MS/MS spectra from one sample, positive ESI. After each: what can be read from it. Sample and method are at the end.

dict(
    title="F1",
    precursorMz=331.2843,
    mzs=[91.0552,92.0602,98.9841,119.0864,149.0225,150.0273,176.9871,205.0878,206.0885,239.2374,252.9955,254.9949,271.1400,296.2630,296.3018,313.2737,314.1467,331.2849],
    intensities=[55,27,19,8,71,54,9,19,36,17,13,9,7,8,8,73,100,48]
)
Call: The ion is C19H39O4+. RT 2.7 min.

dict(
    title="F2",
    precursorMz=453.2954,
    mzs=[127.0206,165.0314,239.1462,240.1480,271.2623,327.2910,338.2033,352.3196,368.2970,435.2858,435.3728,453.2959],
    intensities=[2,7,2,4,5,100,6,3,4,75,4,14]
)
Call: Ion C22H46O7P+, likely [M+H]+ of C22H45O7P; structure open. RT 3.1 min.
Annotated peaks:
- 453.2959 C22H46O7P+ (precursor)
- 435.2858 C22H44O6P+
- 327.2910 C20H39O3+
- 271.2623 C17H35O2+
- 165.0314 C5H10O4P+
Possible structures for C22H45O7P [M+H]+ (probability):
- CCCCCCCCCCCCCCCCC(=O)OCC(O)COP(=O)(OC)OC (in silico), p=15%
- something else, p=85%

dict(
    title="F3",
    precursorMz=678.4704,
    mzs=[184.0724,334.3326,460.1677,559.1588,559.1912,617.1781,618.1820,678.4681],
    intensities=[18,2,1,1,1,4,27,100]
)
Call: Best ion formula, uncertain: C35H69NO9P+. RT 3.2 min.

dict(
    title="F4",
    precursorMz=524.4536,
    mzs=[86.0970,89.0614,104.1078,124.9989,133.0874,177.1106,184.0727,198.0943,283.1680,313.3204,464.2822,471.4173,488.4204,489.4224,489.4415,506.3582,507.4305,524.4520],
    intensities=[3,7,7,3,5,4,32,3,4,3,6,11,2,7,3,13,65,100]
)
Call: Low-mass fragments fit 104.1078 C5H14NO+. Ranked ion formulas (unconfirmed): C32H59N3NaO+ (score 0.08, explains 55%). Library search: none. RT 3.5 min.

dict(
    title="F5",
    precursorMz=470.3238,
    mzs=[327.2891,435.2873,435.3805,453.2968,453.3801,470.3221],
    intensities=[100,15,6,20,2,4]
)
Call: Ion C22H49NO7P+, likely [M+NH4]+ of C22H45O7P; structure open. RT 3.2 min.
Annotated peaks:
- 470.3221 C22H49NO7P+ (precursor)
- 453.2968 C22H46O7P+
- 435.2873 C22H44O6P+
- 327.2891 C20H39O3+
Possible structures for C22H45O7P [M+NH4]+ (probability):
- CCCCCCCCCCCCCCCCC(=O)OCC(O)COP(=O)(OC)OC (in silico), p=14%
- CCCCCCCCCCCCCCCCC(=O)OCC(O)COP(=O)(O)OCC (in silico), p=5%
- something else, p=81%

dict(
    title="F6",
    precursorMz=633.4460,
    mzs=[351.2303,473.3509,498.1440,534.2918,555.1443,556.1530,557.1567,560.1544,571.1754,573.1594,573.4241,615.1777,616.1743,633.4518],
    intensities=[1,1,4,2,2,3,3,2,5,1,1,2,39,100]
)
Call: Best ion formula, uncertain: C36H66KO6+. Another ion of the same compound would help confirm this. RT 2.3 min.

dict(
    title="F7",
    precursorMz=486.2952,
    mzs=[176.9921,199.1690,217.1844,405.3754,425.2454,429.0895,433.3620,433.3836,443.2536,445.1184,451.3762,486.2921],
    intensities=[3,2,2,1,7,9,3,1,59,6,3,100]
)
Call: A weak lead: LPE O-18:2, C23H46NO6P, [M+Na]+. RT 2.2 min.
Annotated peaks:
- 486.2921 C23H46NNaO6P+ (precursor)
- 443.2536 C21H41NaO6P+
- 199.1690 C12H23O2+
- 176.9921 C3H7NaO5P+

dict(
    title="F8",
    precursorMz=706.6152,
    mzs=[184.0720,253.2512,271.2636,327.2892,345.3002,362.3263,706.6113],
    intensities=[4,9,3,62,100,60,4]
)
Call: Ranked ion formulas (unconfirmed): C40H84NO8+ (score 0.09, explains 91%). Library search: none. RT 3.2 min.

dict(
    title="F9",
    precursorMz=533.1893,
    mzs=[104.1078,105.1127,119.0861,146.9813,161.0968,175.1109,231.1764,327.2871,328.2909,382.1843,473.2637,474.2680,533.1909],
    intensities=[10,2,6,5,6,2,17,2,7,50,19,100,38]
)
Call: Low-mass fragments fit 119.0861 C9H11+, 104.1078 C5H14NO+. No confident formula. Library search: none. RT 2.2 min.

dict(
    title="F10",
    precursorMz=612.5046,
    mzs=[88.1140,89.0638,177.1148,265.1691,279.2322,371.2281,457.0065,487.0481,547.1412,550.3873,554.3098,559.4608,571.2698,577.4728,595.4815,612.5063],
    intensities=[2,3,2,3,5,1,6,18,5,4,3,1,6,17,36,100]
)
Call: Best ion formula, uncertain: C33H66N5O5+. RT 3.4 min.

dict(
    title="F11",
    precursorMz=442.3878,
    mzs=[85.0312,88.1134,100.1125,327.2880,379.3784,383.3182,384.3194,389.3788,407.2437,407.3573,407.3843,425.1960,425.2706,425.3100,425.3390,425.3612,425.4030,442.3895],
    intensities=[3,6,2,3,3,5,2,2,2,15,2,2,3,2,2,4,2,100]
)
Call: Best ion formula, uncertain: C26H52NO4+. RT 2.8 min.

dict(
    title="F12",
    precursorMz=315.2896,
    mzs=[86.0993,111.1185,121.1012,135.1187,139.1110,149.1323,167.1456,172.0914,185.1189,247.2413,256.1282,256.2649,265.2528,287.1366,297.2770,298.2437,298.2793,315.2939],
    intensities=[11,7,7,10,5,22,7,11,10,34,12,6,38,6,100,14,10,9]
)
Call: Best ion formula, uncertain: C19H39O3+. Another ion of the same compound would help confirm this. RT 2.4 min.
Annotated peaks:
- 297.2770 C19H37O2+
- 265.2528 C18H33O+
- 247.2413 C18H31+
- 149.1323 C11H17+
- 139.1110 C9H15O+
- 121.1012 C9H13+

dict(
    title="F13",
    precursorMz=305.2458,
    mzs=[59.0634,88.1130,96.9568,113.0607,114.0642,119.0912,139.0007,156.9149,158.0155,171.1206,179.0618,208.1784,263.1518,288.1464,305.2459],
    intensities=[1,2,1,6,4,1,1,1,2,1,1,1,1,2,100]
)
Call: Best ion formula, uncertain: C18H34NaO2+. Another ion of the same compound would help confirm this. RT 3.0 min.

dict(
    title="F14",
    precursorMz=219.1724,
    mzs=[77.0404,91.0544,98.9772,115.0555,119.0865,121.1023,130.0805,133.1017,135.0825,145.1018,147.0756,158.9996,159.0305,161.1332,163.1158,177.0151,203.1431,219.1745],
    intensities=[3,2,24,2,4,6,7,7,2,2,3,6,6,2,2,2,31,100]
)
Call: Low-mass fragments fit 161.1332 C12H17+, 145.1018 C11H13+. No confident formula. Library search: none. RT 3.1 min.

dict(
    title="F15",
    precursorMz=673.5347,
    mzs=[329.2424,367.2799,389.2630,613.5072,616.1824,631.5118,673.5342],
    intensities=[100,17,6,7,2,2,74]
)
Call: Ranked ion formulas (unconfirmed): C37H73N2O8+ (score 0.15, explains 89%). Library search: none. RT 3.1 min.

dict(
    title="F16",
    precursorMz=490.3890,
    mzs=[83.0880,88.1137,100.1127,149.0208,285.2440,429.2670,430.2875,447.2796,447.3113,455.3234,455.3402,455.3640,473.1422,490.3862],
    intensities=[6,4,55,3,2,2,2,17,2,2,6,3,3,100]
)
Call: Best ion formula, uncertain: C30H52NO4+. This spectrum alone may not be enough to confirm it. RT 3.0 min.
Annotated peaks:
- 490.3862 C30H52NO4+ (precursor)
- 100.1127 C6H14N+

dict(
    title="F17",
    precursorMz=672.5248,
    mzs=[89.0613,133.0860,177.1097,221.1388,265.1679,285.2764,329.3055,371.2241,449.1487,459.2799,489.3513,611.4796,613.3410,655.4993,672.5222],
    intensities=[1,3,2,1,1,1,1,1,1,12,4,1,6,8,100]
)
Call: Tentatively CCCCCCCCCCCCCCOCCOCCOCCOCCOCCOCCOCCOCCOCCOCCO or a related isomer (C34H70O11, [M+NH4]+). RT 2.3 min.
Annotated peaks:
- 672.5222 C34H74NO11+ (precursor)
- 655.4993 C34H71O11+
- 459.2799 C20H43O11+
- 329.3055 C20H41O3+
- 221.1388 C10H21O5+
- 133.0860 C6H13O3+
Possible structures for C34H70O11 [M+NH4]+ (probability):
- CCCCCCCCCCCCCCOCCOCCOCCOCCOCCOCCOCCOCCOCCOCCO, p=55%
- something else, p=45%

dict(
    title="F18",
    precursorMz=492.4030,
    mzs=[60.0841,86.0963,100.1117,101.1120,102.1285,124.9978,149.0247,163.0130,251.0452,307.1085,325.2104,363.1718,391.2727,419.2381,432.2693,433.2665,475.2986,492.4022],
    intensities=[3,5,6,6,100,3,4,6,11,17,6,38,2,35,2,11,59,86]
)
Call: Low-mass fragments fit 102.1285 C6H16N+, 100.1117 C6H14N+. No confident formula. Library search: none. RT 3.6 min.

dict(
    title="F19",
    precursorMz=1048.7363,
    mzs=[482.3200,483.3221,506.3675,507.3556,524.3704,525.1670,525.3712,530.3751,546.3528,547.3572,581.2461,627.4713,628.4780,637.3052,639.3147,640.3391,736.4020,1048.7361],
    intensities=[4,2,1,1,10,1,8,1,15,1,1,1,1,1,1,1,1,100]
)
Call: Best ion formula, uncertain: C52H109N2O14P2+. What was isolated is the M+1 isotope of that ion. RT 2.5 min.

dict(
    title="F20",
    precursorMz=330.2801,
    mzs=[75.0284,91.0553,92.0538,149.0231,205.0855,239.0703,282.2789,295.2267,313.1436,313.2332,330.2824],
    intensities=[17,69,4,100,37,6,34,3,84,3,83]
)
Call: Ion C19H40NOS+, likely [M+H]+ of C19H39NOS; structure open. Some main peaks are unassigned, so the spectrum may be mixed. RT 3.2 min.

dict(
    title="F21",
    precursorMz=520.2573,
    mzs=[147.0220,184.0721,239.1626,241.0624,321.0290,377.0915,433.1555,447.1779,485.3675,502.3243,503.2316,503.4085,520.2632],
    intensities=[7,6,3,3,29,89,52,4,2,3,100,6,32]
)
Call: Mass differences fit NH3 to 503.2316. Ranked ion formulas (unconfirmed): C33H34N3O3+ (score 0.24, explains 76%); C30H35FN3O4+ (score 0.12, explains 80%). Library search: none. RT 2.4 min.

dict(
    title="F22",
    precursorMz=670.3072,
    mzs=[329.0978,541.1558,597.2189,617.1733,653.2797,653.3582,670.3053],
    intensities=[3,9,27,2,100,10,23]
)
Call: Mass differences fit NH3 to 653.2797. Ranked ion formulas (unconfirmed): C32H48NO14+ (score 0.78, explains 83%). Top candidate: [M+NH4]+ of C32H44O14. Assuming C32H48NO14+: fragments: 653.2797 C32H45O14+, 597.2189 C28H37O14+, 541.1558 C24H29O14+. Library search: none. RT 3.7 min.

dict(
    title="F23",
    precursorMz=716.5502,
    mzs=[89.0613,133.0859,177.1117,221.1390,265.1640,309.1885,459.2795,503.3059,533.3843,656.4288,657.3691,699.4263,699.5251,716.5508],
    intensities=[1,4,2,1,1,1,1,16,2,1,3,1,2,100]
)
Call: Tentatively CCCCCCCCCCCCCCOCCOCCOCCOCCOCCOCCOCCOCCOCCOCCOCCO or a related isomer (C36H74O12, [M+NH4]+). RT 2.1 min.
Annotated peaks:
- 716.5508 C36H78NO12+ (precursor)
- 699.5251 C36H75O12+
- 503.3059 C22H47O12+
- 459.2795 C20H43O11+
- 221.1390 C10H21O5+
- 177.1117 C8H17O4+
- 133.0859 C6H13O3+
Possible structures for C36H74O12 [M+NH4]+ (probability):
- CCCCCCCCCCCCCCOCCOCCOCCOCCOCCOCCOCCOCCOCCOCCOCCO, p=62%
- something else, p=38%

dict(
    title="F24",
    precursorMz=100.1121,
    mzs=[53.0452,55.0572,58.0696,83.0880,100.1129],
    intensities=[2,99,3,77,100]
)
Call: The ion is C6H14N+. This scan alone may not settle the call. RT 3.3 min.

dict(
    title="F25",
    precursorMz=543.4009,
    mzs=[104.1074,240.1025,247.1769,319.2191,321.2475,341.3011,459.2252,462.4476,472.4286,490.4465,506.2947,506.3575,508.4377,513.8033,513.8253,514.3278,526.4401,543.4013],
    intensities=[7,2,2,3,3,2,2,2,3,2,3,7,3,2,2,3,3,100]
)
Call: Best ion formula, uncertain: C32H56NaO5+. Another ion of the same compound would help confirm this. RT 2.4 min.

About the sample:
Sample origin: Homo sapiens
Method: positive mode
Material: postmortem serum
Clinical group: Sudden Infant Death Syndrome
Dataset: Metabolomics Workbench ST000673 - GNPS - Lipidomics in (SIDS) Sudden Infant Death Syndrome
